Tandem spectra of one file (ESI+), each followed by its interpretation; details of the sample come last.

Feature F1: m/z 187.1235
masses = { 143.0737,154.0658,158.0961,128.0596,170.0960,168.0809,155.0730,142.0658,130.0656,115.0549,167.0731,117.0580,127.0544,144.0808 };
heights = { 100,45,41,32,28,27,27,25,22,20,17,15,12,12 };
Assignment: Main product ions: 170.0960 C12H12N+, 158.0961 C11H12N+, 142.0658 C10H8N+. [M+H]+ of C12H14N2; best candidate, uncertain: Tetrahydroharman, CC1NCCc2c1[nH]c1ccccc21. Confidence 0.61. Eluted at 506 s.
Chance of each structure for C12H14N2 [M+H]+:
- Tetrahydroharman, CC1NCCc2c1[nH]c1ccccc21, p=61%
- 1-methyl-2,3,4,5-tetrahydro-1H-pyrido[4,3-b]indole, CC1NCCc2[nH]c3ccccc3c21, p=6%
- other, p=33%

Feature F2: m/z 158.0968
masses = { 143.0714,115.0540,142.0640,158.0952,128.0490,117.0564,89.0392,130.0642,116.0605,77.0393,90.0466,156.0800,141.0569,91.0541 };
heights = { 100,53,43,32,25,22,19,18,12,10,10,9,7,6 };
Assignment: Ion formula C11H12N+; adduct and structure open. Possibly formed in the source. Eluted at 506 s.

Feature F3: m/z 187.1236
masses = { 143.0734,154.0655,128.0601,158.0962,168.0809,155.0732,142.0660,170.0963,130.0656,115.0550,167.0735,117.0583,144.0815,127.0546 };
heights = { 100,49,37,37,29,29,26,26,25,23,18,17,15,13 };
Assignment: Assigned ions: 158.0962 C11H12N+, 142.0660 C10H8N+. [M+H]+ of C12H14N2; best candidate, uncertain: Tetrahydroharman, CC1NCCc2c1[nH]c1ccccc21. Confidence 0.60. Eluted at 506 s.
Chance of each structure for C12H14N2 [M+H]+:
- Tetrahydroharman, CC1NCCc2c1[nH]c1ccccc21, p=60%
- 1-methyl-2,3,4,5-tetrahydro-1H-pyrido[4,3-b]indole, CC1NCCc2[nH]c3ccccc3c21, p=6%
- other, p=34%

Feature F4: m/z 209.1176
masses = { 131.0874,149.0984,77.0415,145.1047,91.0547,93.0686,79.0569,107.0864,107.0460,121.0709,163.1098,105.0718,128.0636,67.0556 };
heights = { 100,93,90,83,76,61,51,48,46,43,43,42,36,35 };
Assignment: Ion formula C12H17O3+; adduct and structure open. This scan alone may not settle the call. Much of the strong signal is not assigned to this ion. Eluted at 507 s.

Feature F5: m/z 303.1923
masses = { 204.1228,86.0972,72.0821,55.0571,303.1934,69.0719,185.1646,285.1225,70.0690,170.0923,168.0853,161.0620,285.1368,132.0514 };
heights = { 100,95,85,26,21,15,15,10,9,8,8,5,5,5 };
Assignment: Tentative formulas, best first: C14H27N2O5+ 0.12. Low-mass fragments fit 86.0972 C5H12N+, 72.0821 C4H10N+. Eluted at 507 s.

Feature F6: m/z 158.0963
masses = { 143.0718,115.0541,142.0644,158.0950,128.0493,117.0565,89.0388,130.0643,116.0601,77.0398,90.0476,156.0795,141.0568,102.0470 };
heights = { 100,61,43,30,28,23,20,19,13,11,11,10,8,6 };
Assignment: Fragments: 142.0644 C10H8N+, 115.0541 C9H7+. Likely formula C11H11N ([M+H]+, ion C11H12N+). Confidence 0.75. Eluted at 508 s.

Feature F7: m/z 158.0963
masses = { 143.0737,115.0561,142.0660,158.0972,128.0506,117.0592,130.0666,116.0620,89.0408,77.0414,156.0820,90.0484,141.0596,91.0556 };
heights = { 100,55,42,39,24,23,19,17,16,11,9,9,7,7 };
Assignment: Assigned ions: 142.0660 C10H8N+, 130.0666 C9H8N+, 128.0506 C9H6N+. Likely formula C11H11N ([M+H]+, ion C11H12N+). Confidence 0.75. Eluted at 509 s.

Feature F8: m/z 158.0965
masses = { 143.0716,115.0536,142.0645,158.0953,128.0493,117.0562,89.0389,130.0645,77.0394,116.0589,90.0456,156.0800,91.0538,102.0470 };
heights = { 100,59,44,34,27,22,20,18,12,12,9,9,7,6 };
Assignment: Main product ions: 142.0645 C10H8N+, 128.0493 C9H6N+, 115.0536 C9H7+, 89.0389 C7H5+. Likely formula C11H11N ([M+H]+, ion C11H12N+). Confidence 0.75. Eluted at 510 s.

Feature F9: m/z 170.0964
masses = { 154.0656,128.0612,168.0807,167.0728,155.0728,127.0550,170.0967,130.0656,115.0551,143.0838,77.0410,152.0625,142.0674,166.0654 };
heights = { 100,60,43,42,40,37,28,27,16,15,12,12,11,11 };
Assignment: Ion formula C12H12N+; adduct and structure open. This scan alone may not settle the call. Confidence 0.98. Eluted at 510 s.

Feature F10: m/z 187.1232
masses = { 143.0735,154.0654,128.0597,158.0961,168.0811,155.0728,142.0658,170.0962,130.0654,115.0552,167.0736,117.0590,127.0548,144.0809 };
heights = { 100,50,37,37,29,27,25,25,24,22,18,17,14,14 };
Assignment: [M+H]+ of C12H14N2; best candidate, uncertain: Tetrahydroharman, CC1NCCc2c1[nH]c1ccccc21. Confidence 0.60. Eluted at 510 s.
Chance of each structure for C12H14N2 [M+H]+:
- Tetrahydroharman, CC1NCCc2c1[nH]c1ccccc21, p=60%
- 1-methyl-2,3,4,5-tetrahydro-1H-pyrido[4,3-b]indole, CC1NCCc2[nH]c3ccccc3c21, p=6%
- other, p=34%

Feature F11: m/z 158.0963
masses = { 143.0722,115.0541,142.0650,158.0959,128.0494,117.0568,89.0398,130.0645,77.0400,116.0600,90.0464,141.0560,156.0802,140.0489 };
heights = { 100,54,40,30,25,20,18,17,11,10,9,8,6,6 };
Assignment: Likely formula C11H11N ([M+H]+, ion C11H12N+). Confidence 0.75. Eluted at 511 s.

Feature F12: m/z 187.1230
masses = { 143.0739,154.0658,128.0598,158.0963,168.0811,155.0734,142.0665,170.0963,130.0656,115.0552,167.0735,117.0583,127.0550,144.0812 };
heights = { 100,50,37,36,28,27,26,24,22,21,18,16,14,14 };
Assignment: Fragments: 170.0963 C12H12N+, 158.0963 C11H12N+, 142.0665 C10H8N+, 130.0656 C9H8N+. [M+H]+ of C12H14N2; best candidate, uncertain: Tetrahydroharman, CC1NCCc2c1[nH]c1ccccc21. Confidence 0.60. Eluted at 511 s.
Chance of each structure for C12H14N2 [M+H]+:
- Tetrahydroharman, CC1NCCc2c1[nH]c1ccccc21, p=60%
- 1-methyl-2,3,4,5-tetrahydro-1H-pyrido[4,3-b]indole, CC1NCCc2[nH]c3ccccc3c21, p=6%
- other, p=34%

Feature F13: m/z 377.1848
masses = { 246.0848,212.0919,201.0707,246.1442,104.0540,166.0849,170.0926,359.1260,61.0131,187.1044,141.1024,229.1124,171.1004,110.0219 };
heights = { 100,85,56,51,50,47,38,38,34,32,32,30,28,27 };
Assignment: No confident match or formula. Eluted at 511 s.

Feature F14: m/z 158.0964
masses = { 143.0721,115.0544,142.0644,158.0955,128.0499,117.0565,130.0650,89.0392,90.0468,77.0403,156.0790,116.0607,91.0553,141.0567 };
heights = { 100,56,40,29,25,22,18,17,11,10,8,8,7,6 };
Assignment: Assigned ions: 142.0644 C10H8N+, 128.0499 C9H6N+, 115.0544 C9H7+. Likely formula C11H11N ([M+H]+, ion C11H12N+). Confidence 0.75. Eluted at 512 s.

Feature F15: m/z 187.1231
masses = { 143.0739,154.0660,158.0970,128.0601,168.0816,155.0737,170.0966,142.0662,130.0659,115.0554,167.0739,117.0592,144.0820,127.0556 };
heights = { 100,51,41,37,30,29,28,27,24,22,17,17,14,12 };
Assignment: Assigned ions: 170.0966 C12H12N+, 158.0970 C11H12N+, 142.0662 C10H8N+. [M+H]+ of C12H14N2; best candidate, uncertain: Tetrahydroharman, CC1NCCc2c1[nH]c1ccccc21. Confidence 0.60. Eluted at 512 s.
Chance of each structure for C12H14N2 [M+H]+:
- Tetrahydroharman, CC1NCCc2c1[nH]c1ccccc21, p=60%
- 1-methyl-2,3,4,5-tetrahydro-1H-pyrido[4,3-b]indole, CC1NCCc2[nH]c3ccccc3c21, p=6%
- other, p=34%

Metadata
Source given for the study: vinegar
Mass spectrometer: Agilent 5977B,  TripleTOF5600
This injection: material: commercial vinegar
Data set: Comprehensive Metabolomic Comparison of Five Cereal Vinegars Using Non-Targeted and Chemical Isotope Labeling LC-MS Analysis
